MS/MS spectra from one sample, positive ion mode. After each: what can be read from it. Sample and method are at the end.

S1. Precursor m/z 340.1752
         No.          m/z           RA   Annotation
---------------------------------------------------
           1      55.0547           20      C4H7+
           2      83.0857           37     C6H11+
           3     126.0914          100   C7H12NO+
           4     137.0596            5    C8H9O2+
           5     165.0547           10 C9H9O3+ loss of C8H17NO3
           6     197.0808            5 C10H13O4+ loss of C7H13NO2
Annotation: Ion formula probably C17H26NO6+. It comes off at 3.8 min.

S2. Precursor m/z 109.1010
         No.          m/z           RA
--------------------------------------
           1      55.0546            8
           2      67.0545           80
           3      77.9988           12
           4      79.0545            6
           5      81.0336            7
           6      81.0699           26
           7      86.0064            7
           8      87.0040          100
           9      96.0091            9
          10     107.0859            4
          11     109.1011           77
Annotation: Composition C8H13+; not identified further. It comes off at 4.4 min.

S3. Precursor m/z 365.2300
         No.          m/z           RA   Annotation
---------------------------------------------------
           1      80.0961            7
           2      91.0212            8
           3      95.0854           30     C7H11+
           4     107.0854            9     C8H11+
           5     119.0855            9     C9H11+
           6     135.1166            8    C10H15+
           7     147.1171            8    C11H15+
           8     173.1325            8 C13H17+ loss of C8H16O5
           9     185.1329            7 C14H17+ loss of C7H16O5
          10     229.1952           13 C17H25+ loss of C4H8O5
          11     243.0538            6
          12     275.1988           14
          13     365.2298          100 C21H33O5+ (precursor)
Annotation: Ion formula probably C21H33O5+. A better scan would help confirm this. It comes off at 4.7 min.

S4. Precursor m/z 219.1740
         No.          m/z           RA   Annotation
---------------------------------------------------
           1      79.0543            4 C6H7+ loss of C9H16O
           2      81.0700           10 C6H9+ loss of C9H14O
           3      82.9449           15
           4      91.0543           10 C7H7+ loss of C8H16O
           5      93.0698           14 C7H9+ loss of C8H14O
           6     107.0857            6 C8H11+ loss of C7H12O
           7     117.0702            4 C9H9+ loss of C6H14O
           8     119.0854           10 C9H11+ loss of C6H12O
           9     121.1012           14 C9H13+ loss of C6H10O
          10     131.0852            5 C10H11+ loss of C5H12O
          11     135.1167            4 C10H15+ loss of C5H8O
          12     145.1014            5 C11H13+ loss of C4H10O
          13     201.1624            4
          14     219.1743          100 C15H23O+ (precursor)
Annotation: Composition C15H23O+; not identified further. It comes off at 7.2 min.
Candidates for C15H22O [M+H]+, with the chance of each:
Curlone, C=C1C=CC(C(C)CC(=O)C=C(C)C)CC1 0.18
not listed 0.82

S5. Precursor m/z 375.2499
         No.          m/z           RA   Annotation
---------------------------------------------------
           1      90.9772           10
           2     357.2403          100 C21H34NaO3+ loss of H2O
           3     358.2452           13
           4     375.2505           91 C21H36NaO4+ (precursor)
Annotation: Ion formula probably C21H36NaO4+. It comes off at 7.4 min.
Candidates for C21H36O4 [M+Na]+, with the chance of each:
CCCCCC(C)(O)C=CC1CCC(=O)C1CCCCCCC(=O)O 0.18
not listed 0.82

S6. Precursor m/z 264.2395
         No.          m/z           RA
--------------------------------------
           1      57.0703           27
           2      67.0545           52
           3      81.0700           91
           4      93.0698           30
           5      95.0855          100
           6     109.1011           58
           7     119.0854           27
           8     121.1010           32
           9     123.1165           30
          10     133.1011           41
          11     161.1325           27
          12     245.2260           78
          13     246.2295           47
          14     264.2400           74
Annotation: Ion formula probably C18H31O+. The selected precursor is its M+1 isotope peak. It comes off at 7.6 min.

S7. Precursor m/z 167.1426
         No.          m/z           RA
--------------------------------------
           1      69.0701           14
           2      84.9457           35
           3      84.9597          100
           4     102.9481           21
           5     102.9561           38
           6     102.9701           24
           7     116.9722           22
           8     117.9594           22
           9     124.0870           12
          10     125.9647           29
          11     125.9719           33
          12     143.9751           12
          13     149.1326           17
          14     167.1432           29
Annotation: Composition C11H19O+; not identified further. Some main peaks are unassigned, so the spectrum may be mixed. It comes off at 8.0 min.

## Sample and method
Organism: Rattus norvegicus
Mass spectrometer: Q Exactive
Preparation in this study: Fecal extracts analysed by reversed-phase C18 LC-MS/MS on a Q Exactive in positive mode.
This injection: setting: normal light-dark cycle; material: feces; treatment: control diet
Data set: ONR Primary - Rat - fecal
Accession: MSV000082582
